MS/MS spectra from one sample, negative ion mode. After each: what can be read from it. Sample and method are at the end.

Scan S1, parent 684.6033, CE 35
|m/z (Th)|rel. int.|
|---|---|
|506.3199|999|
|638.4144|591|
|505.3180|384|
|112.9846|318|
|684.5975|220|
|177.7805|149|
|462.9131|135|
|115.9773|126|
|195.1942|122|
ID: Best ion formula, uncertain: C42H83ClNO3-. This ion alone may not settle the call. Some main peaks are unassigned, so the spectrum may be mixed. The spectrum may be mixed. Retention time: 10.6 min.

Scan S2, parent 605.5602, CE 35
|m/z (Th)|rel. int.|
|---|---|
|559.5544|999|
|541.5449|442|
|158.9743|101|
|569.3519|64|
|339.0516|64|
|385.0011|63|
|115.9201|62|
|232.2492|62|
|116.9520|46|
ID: Reads as inorganic or metal-containing ion. Estimated probability 0.80. Retention time: 10.6 min.

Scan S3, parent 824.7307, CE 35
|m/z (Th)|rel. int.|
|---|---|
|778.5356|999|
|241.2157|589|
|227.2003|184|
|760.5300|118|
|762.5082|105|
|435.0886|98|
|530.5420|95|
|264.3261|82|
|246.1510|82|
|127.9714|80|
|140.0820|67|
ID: The ion is C50H98NO7-. Some main peaks are unassigned, so the spectrum may be mixed. Retention time: 10.8 min.

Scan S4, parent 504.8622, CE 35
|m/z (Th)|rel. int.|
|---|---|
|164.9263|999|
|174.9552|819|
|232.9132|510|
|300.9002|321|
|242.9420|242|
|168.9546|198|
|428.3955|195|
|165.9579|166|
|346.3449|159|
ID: Reads as inorganic or metal-containing ion. Estimated probability 0.80. Retention time: 10.6 min.

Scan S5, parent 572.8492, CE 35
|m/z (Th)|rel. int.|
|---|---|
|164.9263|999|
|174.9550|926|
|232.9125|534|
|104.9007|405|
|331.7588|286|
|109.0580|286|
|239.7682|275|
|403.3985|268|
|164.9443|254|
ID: Reads as inorganic or metal-containing ion. Estimated probability 0.65. Retention time: 10.6 min.

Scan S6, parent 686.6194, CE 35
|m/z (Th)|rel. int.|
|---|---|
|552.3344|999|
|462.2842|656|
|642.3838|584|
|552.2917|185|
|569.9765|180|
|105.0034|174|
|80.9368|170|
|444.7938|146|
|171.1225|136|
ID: Best ion formula, uncertain: C42H85ClNO3-. This ion alone may not settle the call. Some main peaks are unassigned, so the spectrum may be mixed. Retention time: 10.6 min.

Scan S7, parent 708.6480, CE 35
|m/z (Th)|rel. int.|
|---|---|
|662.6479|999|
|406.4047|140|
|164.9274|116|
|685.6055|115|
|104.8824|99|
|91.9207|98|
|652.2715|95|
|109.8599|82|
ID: Probably Cer 43:1;O2, C43H85NO3, as [M+HCOO]-. Estimated probability 0.75. Retention time: 10.8 min.
Peak assignments: m/z 406.4047 C27H52NO- | m/z 662.6479 C43H84NO3- (CH2O2 lost)

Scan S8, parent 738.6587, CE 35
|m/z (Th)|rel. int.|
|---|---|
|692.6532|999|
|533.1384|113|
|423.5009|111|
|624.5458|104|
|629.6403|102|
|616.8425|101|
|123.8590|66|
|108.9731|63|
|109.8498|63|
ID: Best ion formula, uncertain: C45H88NO6-. Estimated probability 0.75. Retention time: 10.7 min.
Peak assignments: m/z 692.6532 C44H86NO4- (CH2O2 lost)

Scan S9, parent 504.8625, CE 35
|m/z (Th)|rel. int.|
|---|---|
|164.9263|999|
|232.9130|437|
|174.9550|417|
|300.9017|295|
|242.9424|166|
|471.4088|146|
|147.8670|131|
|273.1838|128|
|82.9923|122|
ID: Reads as inorganic or metal-containing ion. Estimated probability 0.80. Retention time: 10.7 min.

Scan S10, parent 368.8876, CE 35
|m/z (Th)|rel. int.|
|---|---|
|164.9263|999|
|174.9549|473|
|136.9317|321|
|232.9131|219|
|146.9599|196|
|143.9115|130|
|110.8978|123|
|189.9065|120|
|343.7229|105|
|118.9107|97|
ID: Reads as inorganic or metal-containing ion. Estimated probability 0.80. The spectrum may be mixed. Retention time: 10.8 min.

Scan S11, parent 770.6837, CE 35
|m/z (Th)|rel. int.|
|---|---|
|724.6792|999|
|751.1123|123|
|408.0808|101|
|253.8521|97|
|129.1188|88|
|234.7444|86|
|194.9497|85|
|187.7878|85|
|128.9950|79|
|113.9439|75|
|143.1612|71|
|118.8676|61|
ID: The ion is C46H92NO7-. This scan alone may not settle the call. Estimated probability 0.90. Retention time: 10.7 min.
Peak assignments: m/z 724.6792 C45H90NO5- (CH2O2 lost)

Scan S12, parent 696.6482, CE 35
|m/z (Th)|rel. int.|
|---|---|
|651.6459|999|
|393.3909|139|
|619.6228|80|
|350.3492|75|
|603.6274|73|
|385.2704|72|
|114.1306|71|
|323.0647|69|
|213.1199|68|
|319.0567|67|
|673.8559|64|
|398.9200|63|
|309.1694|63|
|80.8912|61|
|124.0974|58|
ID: Best ion formula, uncertain: C43H86NO5-. Likely class: Sphingolipids. Estimated probability 0.71. Retention time: 10.6 min.

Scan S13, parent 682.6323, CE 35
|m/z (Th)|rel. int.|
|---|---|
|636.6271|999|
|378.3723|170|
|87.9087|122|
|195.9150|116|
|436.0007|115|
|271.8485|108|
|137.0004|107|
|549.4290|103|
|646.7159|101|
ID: Best ion formula, uncertain: C42H84NO5-. Estimated probability 0.76. Retention time: 10.6 min.
Peak assignments: m/z 378.3723 C25H48NO- | m/z 636.6271 C41H82NO3- (CH2O2 lost)

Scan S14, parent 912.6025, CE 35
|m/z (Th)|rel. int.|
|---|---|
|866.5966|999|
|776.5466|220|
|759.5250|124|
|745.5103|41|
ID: Best ion formula, uncertain: C49H87NO12P-. This ion alone may not settle the call. Retention time: 10.7 min.

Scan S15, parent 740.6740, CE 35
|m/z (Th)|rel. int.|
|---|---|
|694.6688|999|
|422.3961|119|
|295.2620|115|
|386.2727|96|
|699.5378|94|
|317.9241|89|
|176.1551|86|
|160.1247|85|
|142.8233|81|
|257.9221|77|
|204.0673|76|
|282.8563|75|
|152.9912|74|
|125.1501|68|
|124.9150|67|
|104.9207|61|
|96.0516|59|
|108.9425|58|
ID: Best ion formula, uncertain: C45H90NO6-. Likely class: Sphingolipids. Estimated probability 0.75. Retention time: 10.6 min.
Peak assignments: m/z 295.2620 C19H35O2- | m/z 422.3961 C27H52NO2- | m/z 694.6688 C44H88NO4- (CH2O2 lost)

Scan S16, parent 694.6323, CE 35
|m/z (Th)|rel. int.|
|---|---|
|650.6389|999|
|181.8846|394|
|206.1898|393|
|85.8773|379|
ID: Reads as inorganic or metal-containing ion. Estimated probability 0.65. Retention time: 10.6 min.

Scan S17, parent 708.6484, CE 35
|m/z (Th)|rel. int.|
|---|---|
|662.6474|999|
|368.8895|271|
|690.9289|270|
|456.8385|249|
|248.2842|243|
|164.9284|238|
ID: Tentatively the lipid Cer 43:1;O2 (C43H85NO3, [M+HCOO]-). Retention time: 10.7 min.

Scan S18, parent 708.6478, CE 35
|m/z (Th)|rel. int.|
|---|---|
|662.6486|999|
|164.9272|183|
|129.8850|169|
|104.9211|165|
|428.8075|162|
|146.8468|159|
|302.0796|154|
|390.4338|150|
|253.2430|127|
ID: Tentatively the lipid Cer 43:1;O2 (C43H85NO3, [M+HCOO]-). Retention time: 10.6 min.

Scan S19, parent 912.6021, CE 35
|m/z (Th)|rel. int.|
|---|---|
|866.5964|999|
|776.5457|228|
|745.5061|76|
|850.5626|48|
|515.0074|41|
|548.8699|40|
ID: Best ion formula, uncertain: C49H87NO12P-. This ion alone may not settle the call. Retention time: 10.6 min.

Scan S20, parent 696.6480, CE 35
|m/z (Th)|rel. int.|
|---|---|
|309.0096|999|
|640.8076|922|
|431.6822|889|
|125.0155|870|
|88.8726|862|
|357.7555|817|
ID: Reads as inorganic or metal-containing ion. Estimated probability 0.65. Retention time: 10.7 min.

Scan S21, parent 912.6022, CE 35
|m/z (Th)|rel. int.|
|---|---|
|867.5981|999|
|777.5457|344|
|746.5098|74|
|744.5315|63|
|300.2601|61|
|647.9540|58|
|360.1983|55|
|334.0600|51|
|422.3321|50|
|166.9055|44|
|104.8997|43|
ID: Best ion formula, uncertain: C49H87NO12P-. This ion alone may not settle the call. Estimated probability 0.76. Retention time: 10.7 min.

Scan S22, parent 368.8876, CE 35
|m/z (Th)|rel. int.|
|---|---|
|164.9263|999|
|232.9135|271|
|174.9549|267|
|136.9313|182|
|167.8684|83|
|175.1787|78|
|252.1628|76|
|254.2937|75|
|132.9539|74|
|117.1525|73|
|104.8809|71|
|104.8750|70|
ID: Reads as inorganic or metal-containing ion. Estimated probability 0.80. The spectrum may be mixed. Retention time: 10.7 min.

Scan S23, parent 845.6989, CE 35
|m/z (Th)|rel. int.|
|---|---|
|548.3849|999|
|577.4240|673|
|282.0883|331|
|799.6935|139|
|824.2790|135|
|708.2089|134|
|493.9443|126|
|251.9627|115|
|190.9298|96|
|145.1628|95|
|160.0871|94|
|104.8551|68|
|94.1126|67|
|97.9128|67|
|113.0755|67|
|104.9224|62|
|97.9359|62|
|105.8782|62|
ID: Best ion formula, uncertain: C52H94NO7-. The selected precursor is its M+1 isotope peak. Retention time: 10.7 min.

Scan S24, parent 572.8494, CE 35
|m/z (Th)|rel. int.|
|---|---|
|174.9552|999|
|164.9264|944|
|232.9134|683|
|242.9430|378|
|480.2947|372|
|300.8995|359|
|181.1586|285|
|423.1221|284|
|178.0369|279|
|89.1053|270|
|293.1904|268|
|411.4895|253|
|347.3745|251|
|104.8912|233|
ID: Reads as inorganic or metal-containing ion. This scan alone may not settle the call. Estimated probability 0.78. Retention time: 10.7 min.

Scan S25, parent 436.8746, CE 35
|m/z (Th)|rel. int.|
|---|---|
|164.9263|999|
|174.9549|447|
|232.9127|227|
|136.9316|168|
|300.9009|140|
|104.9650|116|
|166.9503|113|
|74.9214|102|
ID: Reads as inorganic or metal-containing ion. Estimated probability 0.80. Retention time: 10.7 min.

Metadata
Organism or sample type: Homo sapiens
Instrument: Obitrap ID-X Tribrid
Study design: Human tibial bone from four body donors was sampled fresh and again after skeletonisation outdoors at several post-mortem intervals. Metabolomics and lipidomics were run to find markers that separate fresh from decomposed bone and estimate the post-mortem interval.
Method: HILIC, negative ESI, metabolomics
Decomposition stage: Skeletonised
Material: tibial bone
Clinical group: deceased body donor
Time: 219 days post-mortem
Study: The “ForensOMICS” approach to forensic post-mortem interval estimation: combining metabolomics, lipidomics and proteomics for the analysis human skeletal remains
